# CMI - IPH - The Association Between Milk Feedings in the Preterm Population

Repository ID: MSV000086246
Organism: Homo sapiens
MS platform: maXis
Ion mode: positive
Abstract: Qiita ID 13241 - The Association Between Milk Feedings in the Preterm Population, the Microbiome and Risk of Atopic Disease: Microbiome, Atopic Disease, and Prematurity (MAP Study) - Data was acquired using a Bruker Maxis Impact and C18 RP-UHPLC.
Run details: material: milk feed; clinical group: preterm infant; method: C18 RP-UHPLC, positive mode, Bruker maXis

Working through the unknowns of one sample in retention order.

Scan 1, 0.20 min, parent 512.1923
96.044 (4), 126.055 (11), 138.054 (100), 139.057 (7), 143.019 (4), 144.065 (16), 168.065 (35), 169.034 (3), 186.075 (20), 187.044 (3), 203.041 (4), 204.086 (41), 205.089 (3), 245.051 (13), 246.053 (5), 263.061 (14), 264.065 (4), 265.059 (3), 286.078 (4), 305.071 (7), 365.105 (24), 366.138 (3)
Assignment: [M+H-H2O]+ of C20H35NO15; a weak lead is globo-H, CC(=O)NC1C(O)OC(CO)C(O)C1OC1OC(CO)C(O)C(O)C1OC1OC(C)C(O)C(O)C1O or something close to it. Class: Organooxygen compounds. Estimated probability 0.52.
Ranked candidates for C20H35NO15 [M+H-H2O]+: globo-H, CC(=O)NC1C(O)OC(CO)C(O)C1OC1OC(CO)C(O)C(O)C1OC1OC(C)C(O)C(O)C1O: 31% | Glycan Le-X Trisaccharide, CC(=O)NC1C(O)OC(CO)C(OC2OC(CO)C(O)C(O)C2O)C1OC1OC(C)C(O)C(O)C1O: 8% | Glycan Le-A Trisaccharide, CC(=O)NC1C(O)OC(CO)C(OC2OC(C)C(O)C(O)C2O)C1OC1OC(CO)C(O)C(O)C1O: 6% | something else: 55%
Assigned peaks: 365.105: C14H21O11+ | 305.071: C8H17O12+ | 263.061: C6H15O11+ | 245.051: C6H13O10+ | 204.086: C8H14NO5+ | 186.075: C8H12NO4+ | 168.065: C8H10NO3+ | 144.065: C6H10NO3+ | 143.019: C2H7O7+ | 138.054: C7H8NO2+ | 126.055: C6H8NO2+ | 96.044: C5H6NO+

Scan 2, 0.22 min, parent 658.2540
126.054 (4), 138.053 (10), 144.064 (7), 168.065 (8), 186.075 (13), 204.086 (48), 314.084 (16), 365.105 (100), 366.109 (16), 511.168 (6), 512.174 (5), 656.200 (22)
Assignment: No formula scored well. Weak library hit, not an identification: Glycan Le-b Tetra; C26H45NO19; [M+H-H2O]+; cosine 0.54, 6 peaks.

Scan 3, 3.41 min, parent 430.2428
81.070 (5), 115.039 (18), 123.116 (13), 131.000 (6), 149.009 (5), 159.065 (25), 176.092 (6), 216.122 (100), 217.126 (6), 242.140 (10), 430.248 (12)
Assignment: Likely COC(=O)CCC(=O)OCCN1C(C)(C)CC(OC(=O)CCC(=O)OC)CC1(C)C (C21H35NO8, [M+H]+). Class: Carboxylic acids and derivatives. Estimated probability 0.77.
Ranked candidates for C21H35NO8 [M+H]+: COC(=O)CCC(=O)OCCN1C(C)(C)CC(OC(=O)CCC(=O)OC)CC1(C)C: 77% | something else: 23%
Assigned peaks: 216.122: C10H18NO4+ | 176.092: C7H14NO4+ | 159.065: C7H11O4+ (piece *CCOC(=O)CCC(=O)OC) | 123.116: C9H15+ | 115.039: C5H7O3+ (piece *C(=O)CCC(=O)OC) | 81.070: C6H9+

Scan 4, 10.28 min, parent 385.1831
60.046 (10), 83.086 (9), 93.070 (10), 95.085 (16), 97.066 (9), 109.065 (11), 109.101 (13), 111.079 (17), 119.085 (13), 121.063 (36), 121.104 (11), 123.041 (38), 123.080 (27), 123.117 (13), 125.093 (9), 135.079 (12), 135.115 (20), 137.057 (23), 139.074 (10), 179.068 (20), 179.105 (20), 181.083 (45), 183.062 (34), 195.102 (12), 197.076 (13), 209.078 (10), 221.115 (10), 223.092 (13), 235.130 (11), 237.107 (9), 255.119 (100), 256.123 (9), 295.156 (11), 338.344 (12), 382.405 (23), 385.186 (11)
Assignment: Low-mass fragments fit 123.117 C9H15+, 119.085 C9H11+, 109.101 C8H13+, 97.066 C6H9O+, 95.085 C7H11+, 93.070 C7H9+, 83.086 C6H11+. Candidate ion formulas, none certain: C17H30NaO8+ (score 0.15, explains 84%). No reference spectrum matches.

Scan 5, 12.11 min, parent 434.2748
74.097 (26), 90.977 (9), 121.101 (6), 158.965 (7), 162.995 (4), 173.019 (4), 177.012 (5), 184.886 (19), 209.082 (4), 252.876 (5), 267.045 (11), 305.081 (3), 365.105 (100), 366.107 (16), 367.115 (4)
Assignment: Low-mass fragments fit 121.101 C9H13+, 74.097 C4H12N+. No formula scored well. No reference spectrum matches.
